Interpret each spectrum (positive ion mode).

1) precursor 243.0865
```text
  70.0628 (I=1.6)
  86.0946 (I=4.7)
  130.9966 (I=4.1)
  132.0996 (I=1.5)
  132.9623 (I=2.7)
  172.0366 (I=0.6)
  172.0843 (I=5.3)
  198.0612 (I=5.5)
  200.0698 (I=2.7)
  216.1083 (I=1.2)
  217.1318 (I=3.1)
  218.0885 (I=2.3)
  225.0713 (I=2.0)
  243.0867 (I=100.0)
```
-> Ion formula probably C12H11N4O2+. Eluted at 1.3 min.

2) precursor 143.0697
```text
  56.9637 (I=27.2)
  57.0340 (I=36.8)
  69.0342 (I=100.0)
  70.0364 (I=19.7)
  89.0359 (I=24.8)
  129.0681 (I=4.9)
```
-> Composition C7H11O3+; not identified further. A better scan would help confirm this. Eluted at 1.6 min.
Structure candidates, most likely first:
  0.18 Glycidyl methacrylate, C=C(C)C(=O)OCC1CO1 as [M+H]+
  0.03 1,3-dihydroxypropan-2-yl (Z)-but-2-enoate, CC=CC(=O)OC(CO)CO as [M+H-H2O]+
  0.79 other

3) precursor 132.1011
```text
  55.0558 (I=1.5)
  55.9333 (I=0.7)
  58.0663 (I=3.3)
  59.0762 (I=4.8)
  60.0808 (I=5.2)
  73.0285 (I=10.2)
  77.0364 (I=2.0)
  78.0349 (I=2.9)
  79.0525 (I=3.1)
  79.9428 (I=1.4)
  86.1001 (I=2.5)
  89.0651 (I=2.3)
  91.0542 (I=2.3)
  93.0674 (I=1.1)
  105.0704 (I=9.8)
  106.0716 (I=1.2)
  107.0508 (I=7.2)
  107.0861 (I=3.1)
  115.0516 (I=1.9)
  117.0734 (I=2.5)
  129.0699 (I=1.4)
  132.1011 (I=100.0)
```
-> Precursor loses C3H9N to 73.0285. Composition C6H14NO2+; not identified further. A better scan would help confirm this. Eluted at 1.4 min.

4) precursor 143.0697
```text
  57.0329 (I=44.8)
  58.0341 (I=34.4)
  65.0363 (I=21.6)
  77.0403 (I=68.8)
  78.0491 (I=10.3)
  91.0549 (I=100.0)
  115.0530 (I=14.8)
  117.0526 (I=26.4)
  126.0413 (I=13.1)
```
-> C7H11O3+; most likely C7H10O3 as [M+H]+. No structure assigned. Eluted at 1.4 min.

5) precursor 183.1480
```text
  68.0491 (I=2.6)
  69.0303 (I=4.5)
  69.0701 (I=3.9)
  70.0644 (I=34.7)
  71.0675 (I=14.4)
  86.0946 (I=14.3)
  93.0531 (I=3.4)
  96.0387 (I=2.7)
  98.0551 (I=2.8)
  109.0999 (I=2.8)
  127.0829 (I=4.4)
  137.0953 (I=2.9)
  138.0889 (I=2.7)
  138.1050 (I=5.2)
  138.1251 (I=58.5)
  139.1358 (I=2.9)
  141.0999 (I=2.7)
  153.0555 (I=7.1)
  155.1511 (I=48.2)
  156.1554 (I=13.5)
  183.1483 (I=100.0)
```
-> Composition C10H19N2O+; not identified further. A better scan would help confirm this. Eluted at 1.2 min.

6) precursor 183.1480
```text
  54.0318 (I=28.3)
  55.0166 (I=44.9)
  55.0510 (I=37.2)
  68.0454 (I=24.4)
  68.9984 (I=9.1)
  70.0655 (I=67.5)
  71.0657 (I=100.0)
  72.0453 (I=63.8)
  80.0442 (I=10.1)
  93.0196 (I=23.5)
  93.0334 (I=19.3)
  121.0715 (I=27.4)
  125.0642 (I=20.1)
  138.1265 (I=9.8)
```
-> Composition C10H19N2O+; not identified further. A better scan would help confirm this. Some main peaks are unassigned, so the spectrum may be mixed. Eluted at 1.3 min.

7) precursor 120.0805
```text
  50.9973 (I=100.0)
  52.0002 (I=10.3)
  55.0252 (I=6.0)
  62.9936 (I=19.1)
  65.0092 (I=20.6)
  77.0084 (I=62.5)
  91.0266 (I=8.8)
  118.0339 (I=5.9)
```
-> Ion formula probably C8H10N+. A better scan would help confirm this. Some main peaks are unassigned, so the spectrum may be mixed. Eluted at 1.1 min.

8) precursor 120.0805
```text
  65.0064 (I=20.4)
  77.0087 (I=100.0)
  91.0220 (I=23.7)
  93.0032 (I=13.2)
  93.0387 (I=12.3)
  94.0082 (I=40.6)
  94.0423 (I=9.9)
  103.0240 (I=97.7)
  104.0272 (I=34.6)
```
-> Ion formula probably C8H10N+. Some main peaks are unassigned, so the spectrum may be mixed. Eluted at 1.3 min.

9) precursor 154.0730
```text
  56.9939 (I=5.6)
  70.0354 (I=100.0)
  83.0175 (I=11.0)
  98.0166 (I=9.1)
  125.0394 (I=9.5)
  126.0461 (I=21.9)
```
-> Ion formula probably C5H8N5O+. A better scan would help confirm this. Eluted at 1.3 min.

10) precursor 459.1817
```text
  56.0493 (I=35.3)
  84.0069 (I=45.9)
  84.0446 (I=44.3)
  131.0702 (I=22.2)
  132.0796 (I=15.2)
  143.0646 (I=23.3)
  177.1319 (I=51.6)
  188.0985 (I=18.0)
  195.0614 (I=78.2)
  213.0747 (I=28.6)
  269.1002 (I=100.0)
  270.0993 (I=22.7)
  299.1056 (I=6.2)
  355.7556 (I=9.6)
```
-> Composition C19H32NaO11+; not identified further. A better scan would help confirm this. Some main peaks are unassigned, so the spectrum may be mixed. Eluted at 1.4 min.

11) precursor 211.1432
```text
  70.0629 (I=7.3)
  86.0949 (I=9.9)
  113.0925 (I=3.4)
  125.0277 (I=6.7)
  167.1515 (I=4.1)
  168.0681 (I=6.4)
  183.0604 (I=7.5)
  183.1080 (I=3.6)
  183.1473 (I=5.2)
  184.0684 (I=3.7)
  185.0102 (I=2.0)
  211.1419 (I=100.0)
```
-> Precursor loses CO to 183.1473. C11H19N2O2+; most likely C11H18N2O2 as [M+H]+. No structure assigned. Eluted at 1.3 min.

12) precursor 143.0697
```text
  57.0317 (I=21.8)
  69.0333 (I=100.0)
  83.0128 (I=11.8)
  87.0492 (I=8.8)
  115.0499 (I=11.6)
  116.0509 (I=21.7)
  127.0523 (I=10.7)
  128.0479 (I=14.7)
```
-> [M+H]+ of C7H10O3; best candidate, uncertain: Glycidyl methacrylate, C=C(C)C(=O)OCC1CO1. Eluted at 1.6 min.
Structure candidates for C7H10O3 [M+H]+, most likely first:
  0.52 Glycidyl methacrylate, C=C(C)C(=O)OCC1CO1
  0.04 oxetan-2-yl but-2-enoate, CC=CC(=O)OC1CCO1
  0.44 other

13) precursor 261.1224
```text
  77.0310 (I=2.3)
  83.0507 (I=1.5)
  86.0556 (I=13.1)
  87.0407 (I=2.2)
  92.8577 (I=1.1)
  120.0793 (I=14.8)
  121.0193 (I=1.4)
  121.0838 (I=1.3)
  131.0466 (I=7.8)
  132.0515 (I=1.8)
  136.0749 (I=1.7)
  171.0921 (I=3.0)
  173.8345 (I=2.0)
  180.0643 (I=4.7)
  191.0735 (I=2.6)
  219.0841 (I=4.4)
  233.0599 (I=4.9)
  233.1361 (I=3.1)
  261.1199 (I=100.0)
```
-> C14H17N2O3+; most likely C14H16N2O3 as [M+H]+. No structure assigned. Eluted at 1.1 min.

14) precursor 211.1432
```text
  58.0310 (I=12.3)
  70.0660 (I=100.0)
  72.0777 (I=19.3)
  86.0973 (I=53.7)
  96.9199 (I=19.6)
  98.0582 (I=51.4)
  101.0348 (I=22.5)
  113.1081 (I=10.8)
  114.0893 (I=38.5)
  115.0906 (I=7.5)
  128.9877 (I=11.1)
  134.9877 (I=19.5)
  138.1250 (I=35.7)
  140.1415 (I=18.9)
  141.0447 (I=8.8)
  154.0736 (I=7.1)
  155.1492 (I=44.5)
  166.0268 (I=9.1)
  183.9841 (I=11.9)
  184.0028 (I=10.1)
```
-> [M+H]+ of C11H18N2O2; a weak lead is Cyclo(proline-leucine), CC(C)CC1NC(=O)C2CCCN2C1=O or something close to it. Eluted at 1.3 min.
Structure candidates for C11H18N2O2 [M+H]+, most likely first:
  0.56 Cyclo(proline-leucine), CC(C)CC1NC(=O)C2CCCN2C1=O
  0.44 other

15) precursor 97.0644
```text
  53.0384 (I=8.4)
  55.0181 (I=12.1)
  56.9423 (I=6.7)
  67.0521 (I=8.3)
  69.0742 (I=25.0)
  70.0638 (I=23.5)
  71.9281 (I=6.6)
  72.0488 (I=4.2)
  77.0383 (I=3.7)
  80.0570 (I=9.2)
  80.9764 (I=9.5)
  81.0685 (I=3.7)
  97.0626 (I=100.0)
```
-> Precursor loses C3H6 to 55.0181. Low-mass fragments fit 55.0181 C3H3O+. Formula: undetermined. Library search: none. Eluted at 1.4 min.

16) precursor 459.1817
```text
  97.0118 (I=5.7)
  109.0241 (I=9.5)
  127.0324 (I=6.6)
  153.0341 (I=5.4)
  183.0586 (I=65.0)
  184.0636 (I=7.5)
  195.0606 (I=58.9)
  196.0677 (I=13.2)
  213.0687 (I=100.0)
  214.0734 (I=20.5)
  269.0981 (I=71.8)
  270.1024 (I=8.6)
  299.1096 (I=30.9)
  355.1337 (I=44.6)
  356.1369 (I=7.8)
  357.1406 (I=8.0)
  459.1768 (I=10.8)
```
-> C19H32NaO11+; most likely C19H32O11 as [M+Na]+. No structure assigned. A better scan would help confirm this. Eluted at 1.4 min.
Structure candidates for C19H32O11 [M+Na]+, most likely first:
  0.35 CC(O)CC(=O)OC(C)CC(=O)OC(C)CC(=O)OC(C)CC(=O)OCC(O)CO
  0.65 other

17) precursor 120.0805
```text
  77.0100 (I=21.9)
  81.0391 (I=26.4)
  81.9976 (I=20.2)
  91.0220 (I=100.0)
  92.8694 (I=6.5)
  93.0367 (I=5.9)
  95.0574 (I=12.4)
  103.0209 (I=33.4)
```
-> Ion formula probably C8H10N+. A better scan would help confirm this. Eluted at 1.3 min.

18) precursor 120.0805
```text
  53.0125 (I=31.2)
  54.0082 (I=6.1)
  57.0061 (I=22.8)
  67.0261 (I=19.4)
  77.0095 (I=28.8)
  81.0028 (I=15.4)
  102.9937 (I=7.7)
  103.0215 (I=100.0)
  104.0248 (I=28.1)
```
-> Ion formula probably C8H10N+. A better scan would help confirm this. Eluted at 1.1 min.

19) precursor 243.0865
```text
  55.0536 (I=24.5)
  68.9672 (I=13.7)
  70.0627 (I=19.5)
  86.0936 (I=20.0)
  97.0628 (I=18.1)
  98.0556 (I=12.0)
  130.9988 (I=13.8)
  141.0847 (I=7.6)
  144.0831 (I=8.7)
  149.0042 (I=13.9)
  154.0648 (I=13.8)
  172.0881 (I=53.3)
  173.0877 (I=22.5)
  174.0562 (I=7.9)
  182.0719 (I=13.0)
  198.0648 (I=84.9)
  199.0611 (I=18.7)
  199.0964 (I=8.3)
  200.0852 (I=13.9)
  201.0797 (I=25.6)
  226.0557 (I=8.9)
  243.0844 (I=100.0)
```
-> Precursor loses CH3NO to 198.0648. [M+H]+ of C12H10N4O2; best candidate, uncertain: lumichrome, Cc1cc2nc3[nH]c(=O)[nH]c(=O)c3nc2cc1C. Eluted at 1.3 min.
Structure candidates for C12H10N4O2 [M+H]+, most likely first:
  0.59 lumichrome, Cc1cc2nc3[nH]c(=O)[nH]c(=O)c3nc2cc1C
  0.41 other

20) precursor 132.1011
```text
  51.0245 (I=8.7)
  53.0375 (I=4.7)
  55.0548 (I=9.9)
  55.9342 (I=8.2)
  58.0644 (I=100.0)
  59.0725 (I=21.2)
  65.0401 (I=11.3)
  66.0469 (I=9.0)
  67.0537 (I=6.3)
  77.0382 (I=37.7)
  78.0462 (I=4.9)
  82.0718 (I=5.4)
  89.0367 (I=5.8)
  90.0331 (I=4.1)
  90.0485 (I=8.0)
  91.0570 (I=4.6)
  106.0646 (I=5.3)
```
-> Composition C6H14NO2+; not identified further. A better scan would help confirm this. Eluted at 1.5 min.

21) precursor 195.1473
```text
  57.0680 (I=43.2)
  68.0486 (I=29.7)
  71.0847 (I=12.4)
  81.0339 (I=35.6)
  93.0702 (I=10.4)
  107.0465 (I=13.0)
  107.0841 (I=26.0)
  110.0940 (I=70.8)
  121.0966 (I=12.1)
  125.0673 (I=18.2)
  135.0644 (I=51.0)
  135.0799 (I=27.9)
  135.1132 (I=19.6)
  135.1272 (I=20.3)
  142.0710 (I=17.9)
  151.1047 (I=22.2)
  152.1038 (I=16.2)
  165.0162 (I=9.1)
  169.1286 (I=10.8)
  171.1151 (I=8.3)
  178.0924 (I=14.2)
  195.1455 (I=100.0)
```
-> Precursor loses C2H4O2 to 135.1272. Low-mass fragments fit 71.0847 C5H11+. Formula: undetermined. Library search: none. Eluted at 1.6 min.

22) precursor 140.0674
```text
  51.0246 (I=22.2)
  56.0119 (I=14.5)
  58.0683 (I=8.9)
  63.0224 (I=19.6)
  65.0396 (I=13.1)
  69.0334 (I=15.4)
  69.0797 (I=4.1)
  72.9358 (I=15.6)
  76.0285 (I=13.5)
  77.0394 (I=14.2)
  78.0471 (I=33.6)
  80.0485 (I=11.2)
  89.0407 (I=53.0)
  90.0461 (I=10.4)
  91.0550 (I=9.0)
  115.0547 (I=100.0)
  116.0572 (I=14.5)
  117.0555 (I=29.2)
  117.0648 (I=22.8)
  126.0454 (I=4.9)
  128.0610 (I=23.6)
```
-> Ion formula probably C5H11NNaO2+. A better scan would help confirm this. Some main peaks are unassigned, so the spectrum may be mixed. Eluted at 1.5 min.

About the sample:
Organism or sample type: Antarctic bacteria
Instrument: Agilent QTOF
Preparation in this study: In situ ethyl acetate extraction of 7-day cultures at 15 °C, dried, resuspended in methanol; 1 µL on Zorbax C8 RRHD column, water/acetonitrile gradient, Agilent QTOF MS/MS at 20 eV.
Treatment: untreated control
Medium: CGA
Dataset: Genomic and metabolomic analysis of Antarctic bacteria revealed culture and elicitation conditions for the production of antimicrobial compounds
